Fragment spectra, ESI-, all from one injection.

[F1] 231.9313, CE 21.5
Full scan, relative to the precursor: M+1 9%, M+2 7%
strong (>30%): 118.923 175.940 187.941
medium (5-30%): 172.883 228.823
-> Reads as inorganic or metal-containing ion. (p = 0.65). It comes off at 4.3 min.

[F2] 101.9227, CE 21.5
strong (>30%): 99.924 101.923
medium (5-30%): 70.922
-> Reads as inorganic or metal-containing ion. This scan alone may not settle the call. (p = 0.78) The spectrum may be mixed. It comes off at 4.3 min.

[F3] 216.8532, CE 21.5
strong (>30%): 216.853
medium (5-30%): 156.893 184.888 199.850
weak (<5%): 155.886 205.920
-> Reads as inorganic or metal-containing ion. (p = 0.80). It comes off at 4.3 min.

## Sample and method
Organism: Solanum lycopersicum
Mass spectrometer: Thermo Q Exactive Plus Orbitrap
Strain: Moneymaker
Extract: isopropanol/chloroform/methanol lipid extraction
Material: roots
Treatment: control (no waterlogging)
Method: C30 reversed phase, negative mode
Title: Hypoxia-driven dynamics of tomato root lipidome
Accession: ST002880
